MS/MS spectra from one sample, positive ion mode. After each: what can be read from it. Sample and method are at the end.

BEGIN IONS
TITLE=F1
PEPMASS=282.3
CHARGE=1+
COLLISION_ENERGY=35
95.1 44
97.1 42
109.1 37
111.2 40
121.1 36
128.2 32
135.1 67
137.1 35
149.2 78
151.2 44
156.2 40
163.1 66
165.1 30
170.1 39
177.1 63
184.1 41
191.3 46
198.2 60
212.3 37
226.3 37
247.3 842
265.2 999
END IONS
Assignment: Best ion formula, uncertain: C18H36NO+. The call may need more than this one scan. Retention time: 17.0 min.

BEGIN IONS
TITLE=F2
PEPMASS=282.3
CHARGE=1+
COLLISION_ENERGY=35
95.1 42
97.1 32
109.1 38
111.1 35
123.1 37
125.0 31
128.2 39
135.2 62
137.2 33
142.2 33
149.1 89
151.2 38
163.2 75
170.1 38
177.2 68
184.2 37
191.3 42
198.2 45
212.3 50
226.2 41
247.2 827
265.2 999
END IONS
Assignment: Best ion formula, uncertain: C18H36NO+. The call may need more than this one scan. Retention time: 17.0 min.

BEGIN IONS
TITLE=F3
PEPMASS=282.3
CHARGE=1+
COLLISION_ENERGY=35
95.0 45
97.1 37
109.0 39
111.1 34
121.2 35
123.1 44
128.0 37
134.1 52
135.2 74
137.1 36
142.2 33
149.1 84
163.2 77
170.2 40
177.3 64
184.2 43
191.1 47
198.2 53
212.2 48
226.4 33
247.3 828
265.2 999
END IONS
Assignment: Best ion formula, uncertain: C18H36NO+. The call may need more than this one scan. Retention time: 17.0 min.

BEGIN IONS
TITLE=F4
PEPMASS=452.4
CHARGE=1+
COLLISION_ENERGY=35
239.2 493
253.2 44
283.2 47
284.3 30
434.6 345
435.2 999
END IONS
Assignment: Best ion formula, uncertain: C24H54NO6+. The call may need more than this one scan. Retention time: 17.1 min.

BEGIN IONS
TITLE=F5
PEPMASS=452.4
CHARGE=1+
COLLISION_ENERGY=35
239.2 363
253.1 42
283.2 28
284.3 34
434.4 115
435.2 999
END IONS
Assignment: Best ion formula, uncertain: C24H54NO6+. The call may need more than this one scan. Retention time: 17.2 min.

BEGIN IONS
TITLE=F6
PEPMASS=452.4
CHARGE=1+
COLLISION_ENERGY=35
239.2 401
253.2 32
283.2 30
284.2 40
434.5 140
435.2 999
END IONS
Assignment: Best ion formula, uncertain: C24H54NO6+. The call may need more than this one scan. Retention time: 17.3 min.

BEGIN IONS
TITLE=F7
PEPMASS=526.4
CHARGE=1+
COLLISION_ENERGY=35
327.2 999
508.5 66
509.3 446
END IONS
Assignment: Best ion formula, uncertain: C27H60NO8+. The call may need more than this one scan. Retention time: 17.4 min.

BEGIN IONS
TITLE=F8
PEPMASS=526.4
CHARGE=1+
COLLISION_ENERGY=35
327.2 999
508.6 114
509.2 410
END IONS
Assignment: Best ion formula, uncertain: C27H60NO8+. The call may need more than this one scan. Retention time: 17.9 min.

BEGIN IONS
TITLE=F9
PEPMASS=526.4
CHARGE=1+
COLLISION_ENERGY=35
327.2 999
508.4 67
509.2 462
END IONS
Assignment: Best ion formula, uncertain: C27H60NO8+. The call may need more than this one scan. Retention time: 18.2 min.

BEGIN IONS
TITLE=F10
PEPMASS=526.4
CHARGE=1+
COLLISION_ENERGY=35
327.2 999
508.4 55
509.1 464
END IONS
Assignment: Best ion formula, uncertain: C27H60NO8+. The call may need more than this one scan. Retention time: 18.5 min.
Candidates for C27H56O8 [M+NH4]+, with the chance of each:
  CCCCCCCCCCCCCOCCOCCOCCOCCOCCOCCOCCO 6%
  CCCCCCCCCCCC(C)OCCOCCOCCOCCOCCOCCOCCO (in silico) 4%
  something else 90%

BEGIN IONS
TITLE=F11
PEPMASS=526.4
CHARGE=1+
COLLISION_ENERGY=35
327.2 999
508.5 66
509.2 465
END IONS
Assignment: Best ion formula, uncertain: C27H60NO8+. The call may need more than this one scan. Retention time: 18.5 min.

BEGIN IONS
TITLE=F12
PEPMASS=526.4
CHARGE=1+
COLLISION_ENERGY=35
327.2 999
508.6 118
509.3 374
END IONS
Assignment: Best ion formula, uncertain: C27H60NO8+. The call may need more than this one scan. Retention time: 18.7 min.

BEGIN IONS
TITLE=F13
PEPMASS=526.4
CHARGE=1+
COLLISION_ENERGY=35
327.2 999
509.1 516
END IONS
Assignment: Best ion formula, uncertain: C27H60NO8+. The call may need more than this one scan. Retention time: 18.7 min.

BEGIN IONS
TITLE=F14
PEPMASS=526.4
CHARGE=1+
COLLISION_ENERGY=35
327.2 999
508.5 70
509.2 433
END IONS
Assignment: Best ion formula, uncertain: C27H60NO8+. The call may need more than this one scan. Retention time: 19.0 min.

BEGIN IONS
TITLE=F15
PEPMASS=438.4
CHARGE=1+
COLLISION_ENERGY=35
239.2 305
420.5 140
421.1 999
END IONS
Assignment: Best ion formula, uncertain: C23H52NO6+. The call may need more than this one scan. Retention time: 19.1 min.

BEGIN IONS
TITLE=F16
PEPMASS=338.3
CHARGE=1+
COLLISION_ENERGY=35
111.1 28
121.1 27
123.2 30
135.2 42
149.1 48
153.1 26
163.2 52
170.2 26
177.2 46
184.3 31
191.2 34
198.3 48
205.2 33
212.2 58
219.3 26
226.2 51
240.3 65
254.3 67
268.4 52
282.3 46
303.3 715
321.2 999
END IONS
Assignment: Best ion formula, uncertain: C22H44NO+. The call may need more than this one scan. Retention time: 19.2 min.

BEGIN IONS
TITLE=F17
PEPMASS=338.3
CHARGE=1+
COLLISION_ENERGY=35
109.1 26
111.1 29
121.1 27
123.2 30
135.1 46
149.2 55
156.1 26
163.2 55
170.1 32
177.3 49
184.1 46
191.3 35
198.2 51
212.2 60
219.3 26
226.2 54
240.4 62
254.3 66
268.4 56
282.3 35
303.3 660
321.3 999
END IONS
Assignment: Best ion formula, uncertain: C22H44NO+. The call may need more than this one scan. Retention time: 19.2 min.

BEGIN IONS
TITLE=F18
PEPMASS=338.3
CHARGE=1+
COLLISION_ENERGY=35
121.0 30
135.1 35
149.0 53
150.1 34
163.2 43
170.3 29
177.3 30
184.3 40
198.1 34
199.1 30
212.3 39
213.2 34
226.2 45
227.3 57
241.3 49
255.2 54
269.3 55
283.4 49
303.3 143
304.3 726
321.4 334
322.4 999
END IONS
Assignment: Best ion formula, uncertain: C22H44NO+. The call may need more than this one scan. Retention time: 19.2 min.

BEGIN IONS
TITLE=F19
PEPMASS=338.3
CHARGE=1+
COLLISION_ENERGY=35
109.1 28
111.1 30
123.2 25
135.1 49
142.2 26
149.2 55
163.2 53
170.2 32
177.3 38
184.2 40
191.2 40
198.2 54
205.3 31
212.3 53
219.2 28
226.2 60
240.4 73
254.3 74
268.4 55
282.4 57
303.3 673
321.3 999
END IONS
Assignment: Best ion formula, uncertain: C22H44NO+. The call may need more than this one scan. Retention time: 19.3 min.

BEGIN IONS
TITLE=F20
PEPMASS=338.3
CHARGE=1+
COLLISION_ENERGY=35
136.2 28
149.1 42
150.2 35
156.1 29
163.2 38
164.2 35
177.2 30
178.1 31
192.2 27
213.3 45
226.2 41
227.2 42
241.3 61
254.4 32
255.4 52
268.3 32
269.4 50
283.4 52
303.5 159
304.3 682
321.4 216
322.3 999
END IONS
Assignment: Best ion formula, uncertain: C22H44NO+. The call may need more than this one scan. Retention time: 19.3 min.

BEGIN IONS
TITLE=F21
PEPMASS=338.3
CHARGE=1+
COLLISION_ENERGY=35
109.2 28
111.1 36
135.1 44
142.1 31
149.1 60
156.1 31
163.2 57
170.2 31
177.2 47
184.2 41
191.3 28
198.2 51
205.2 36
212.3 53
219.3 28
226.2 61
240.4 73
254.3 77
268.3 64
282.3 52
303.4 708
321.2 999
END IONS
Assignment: Best ion formula, uncertain: C22H44NO+. The call may need more than this one scan. Retention time: 19.3 min.

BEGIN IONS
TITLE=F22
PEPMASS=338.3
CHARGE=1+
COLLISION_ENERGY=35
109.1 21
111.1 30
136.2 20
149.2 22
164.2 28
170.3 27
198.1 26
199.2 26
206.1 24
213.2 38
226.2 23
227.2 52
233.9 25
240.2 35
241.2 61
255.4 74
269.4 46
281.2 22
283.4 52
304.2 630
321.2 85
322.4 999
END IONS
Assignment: Best ion formula, uncertain: C22H44NO+. The call may need more than this one scan. Retention time: 19.3 min.
